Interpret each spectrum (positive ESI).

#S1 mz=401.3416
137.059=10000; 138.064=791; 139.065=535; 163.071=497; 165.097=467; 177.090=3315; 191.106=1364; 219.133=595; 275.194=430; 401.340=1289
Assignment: Likely formula C27H44O2 ([M+H]+, ion C27H45O2+). This scan alone may not settle the call. RT = 454 s.
Candidates for C27H44O2 [M+H]+, with the chance of each: 2,8-dimethyl-2-(4,8,12-trimethyltridecyl)chromen-6-ol, Cc1cc(O)cc2c1OC(C)(CCCC(C)CCCC(C)CCCC(C)C)C=C2: 0.13 | CC(=CCCC1(C)CCc2cc(O)cc(C)c2O1)CCCC(C)CCCC(C)C: 0.07 | CC(=CCCC(C)CCCC1(C)CCc2cc(O)cc(C)c2O1)CCCC(C)C: 0.06 | CC(C)=CCCC(C)CCCC(C)CCCC1(C)CCc2cc(O)cc(C)c2O1: 0.05 | not listed: 0.69
Peak assignments: 137.059 C8H9O2+ | 177.090 C11H13O2+ | 191.106 C12H15O2+ | 401.340 C27H45O2+ (precursor)

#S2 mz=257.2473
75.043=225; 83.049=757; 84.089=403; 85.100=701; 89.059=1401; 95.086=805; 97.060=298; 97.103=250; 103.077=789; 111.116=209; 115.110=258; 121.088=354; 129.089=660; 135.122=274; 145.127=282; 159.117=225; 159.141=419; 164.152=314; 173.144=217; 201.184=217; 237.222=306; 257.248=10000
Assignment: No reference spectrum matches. No confident formula. Losses from the precursor: C4H8 to 201.184. Fragments with one fitting formula: 111.116 C8H15+, 89.059 C4H9O2+. Possible markers: 89.059 (polyethylene glycol unit). RT = 455 s

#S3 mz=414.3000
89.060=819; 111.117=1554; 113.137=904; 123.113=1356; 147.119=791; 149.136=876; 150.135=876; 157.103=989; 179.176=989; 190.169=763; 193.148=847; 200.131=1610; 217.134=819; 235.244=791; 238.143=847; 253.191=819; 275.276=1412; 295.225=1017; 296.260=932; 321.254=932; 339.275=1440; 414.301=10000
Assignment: Ion formula probably C26H40NO3+. RT = 443 s

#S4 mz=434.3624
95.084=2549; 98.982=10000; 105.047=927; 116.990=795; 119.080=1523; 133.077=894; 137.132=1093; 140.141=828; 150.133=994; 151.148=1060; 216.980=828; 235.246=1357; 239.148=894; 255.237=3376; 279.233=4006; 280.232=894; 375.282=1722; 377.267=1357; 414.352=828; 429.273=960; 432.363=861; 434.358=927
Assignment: Ion formula probably C27H48NO3+. Some main peaks are unassigned, so the spectrum may be mixed. RT = 449 s

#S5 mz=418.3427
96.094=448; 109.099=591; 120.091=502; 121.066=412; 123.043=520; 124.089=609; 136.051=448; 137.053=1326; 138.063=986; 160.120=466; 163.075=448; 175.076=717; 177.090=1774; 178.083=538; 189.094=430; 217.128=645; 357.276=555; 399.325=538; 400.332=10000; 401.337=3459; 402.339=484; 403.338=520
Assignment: Ion formula probably C25H44N3O2+. RT = 453 s.
Peak assignments: 123.043 C7H7O2+ | 136.051 C6H6N3O+ | 163.075 C10H11O2+ | 177.090 C11H13O2+ | 357.276 C24H37O2+ | 400.332 C25H42N3O+

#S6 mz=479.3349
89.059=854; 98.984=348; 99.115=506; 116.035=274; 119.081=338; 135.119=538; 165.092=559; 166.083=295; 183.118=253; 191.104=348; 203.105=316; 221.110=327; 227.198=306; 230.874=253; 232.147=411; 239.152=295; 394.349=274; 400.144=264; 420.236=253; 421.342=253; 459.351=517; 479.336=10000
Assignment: Ion formula probably C28H47O6+. This scan alone may not settle the call. RT = 438 s

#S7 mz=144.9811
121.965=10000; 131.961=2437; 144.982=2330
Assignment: Likely inorganic or metal-containing ion. RT = 443 s

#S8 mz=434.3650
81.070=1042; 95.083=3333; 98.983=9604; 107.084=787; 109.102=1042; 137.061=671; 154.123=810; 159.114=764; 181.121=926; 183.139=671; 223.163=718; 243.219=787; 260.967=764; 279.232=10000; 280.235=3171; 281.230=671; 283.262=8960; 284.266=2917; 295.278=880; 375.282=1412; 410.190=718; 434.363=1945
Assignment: Ion formula probably C27H48NO3+. This scan alone may not settle the call. RT = 458 s

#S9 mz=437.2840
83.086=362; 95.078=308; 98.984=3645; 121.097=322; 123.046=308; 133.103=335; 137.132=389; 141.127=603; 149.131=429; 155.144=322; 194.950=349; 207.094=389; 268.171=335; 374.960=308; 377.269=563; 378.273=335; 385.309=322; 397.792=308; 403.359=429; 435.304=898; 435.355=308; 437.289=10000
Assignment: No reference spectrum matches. No confident formula. Fragments with one fitting formula: 141.127 C9H17O+, 137.132 C10H17+. RT = 445 s

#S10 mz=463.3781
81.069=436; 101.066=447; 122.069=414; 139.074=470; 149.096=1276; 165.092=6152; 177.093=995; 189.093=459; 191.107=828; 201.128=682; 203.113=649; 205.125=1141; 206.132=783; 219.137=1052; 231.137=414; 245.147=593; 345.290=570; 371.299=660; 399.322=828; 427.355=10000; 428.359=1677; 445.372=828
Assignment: Ion formula C29H51O4+; adduct and structure open. This scan alone may not settle the call. RT = 447 s.
Candidates for C29H50O4 [M+H]+, with the chance of each: Alpha-Tocospiro A, CC(=O)C1(O)C(C)=C(C)C(=O)C12CCC(C)(CCCC(C)CCCC(C)CCCC(C)C)O2: 0.12 | CC1=C(C)C(=O)C(CCC(C)(O)CCCC(C)CCCC(C)CCCC(C)CO)=C(C)C1=O: 0.03 | not listed: 0.85
Peak assignments: 81.069 C6H9+ | 139.074 C8H11O2+ | 149.096 C10H13O+ | 219.137 C14H19O2+ | 231.137 C15H19O2+ | 427.355 C29H47O2+

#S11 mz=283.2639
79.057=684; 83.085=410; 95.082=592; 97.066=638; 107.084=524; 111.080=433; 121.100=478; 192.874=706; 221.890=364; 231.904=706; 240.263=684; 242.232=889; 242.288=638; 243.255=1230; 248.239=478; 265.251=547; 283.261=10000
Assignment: Ion formula C18H35O2+; adduct and structure open. This scan alone may not settle the call. RT = 458 s

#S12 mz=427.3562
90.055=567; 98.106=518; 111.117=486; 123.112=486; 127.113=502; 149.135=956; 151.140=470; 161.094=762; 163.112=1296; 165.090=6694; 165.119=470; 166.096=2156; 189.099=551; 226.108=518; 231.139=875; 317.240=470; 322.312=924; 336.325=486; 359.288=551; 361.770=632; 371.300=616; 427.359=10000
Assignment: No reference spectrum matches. No confident formula. Fragments with one fitting formula: 163.112 C11H15O+, 90.055 C3H8NO2+. RT = 448 s

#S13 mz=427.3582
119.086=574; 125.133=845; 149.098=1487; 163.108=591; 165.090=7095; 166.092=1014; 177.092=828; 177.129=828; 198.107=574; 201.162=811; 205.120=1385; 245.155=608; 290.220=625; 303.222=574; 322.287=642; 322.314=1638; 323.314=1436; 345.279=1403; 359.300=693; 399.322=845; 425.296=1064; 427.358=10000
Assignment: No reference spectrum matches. Tentative formulas, best first: C29H47O2+, score 0.10. Fragments with one fitting formula: 125.133 C9H17+, 119.086 C9H11+. RT = 447 s

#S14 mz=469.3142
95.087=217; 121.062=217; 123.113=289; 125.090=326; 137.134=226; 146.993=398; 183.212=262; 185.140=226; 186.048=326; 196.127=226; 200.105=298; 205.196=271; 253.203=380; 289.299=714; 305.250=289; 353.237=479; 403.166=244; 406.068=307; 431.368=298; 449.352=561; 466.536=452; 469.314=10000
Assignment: Ion formula C24H46NaO7+; adduct and structure open. Another ion of the same compound would help confirm this. RT = 450 s

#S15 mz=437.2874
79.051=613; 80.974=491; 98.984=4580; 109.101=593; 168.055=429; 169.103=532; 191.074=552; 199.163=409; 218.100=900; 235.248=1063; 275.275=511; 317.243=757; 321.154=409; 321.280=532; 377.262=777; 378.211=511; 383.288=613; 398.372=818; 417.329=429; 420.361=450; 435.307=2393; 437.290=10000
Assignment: Ion formula probably C25H41O6+. This scan alone may not settle the call. RT = 446 s

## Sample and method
Sample origin: Homo sapiens
Instrument: maXis impact HD
Study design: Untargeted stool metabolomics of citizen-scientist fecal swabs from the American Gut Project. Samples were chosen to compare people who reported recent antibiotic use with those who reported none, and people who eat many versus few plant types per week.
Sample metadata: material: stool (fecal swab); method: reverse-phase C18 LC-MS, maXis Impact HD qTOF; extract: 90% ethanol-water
Data set: American Gut Phase 1 - Metabolomics
Accession: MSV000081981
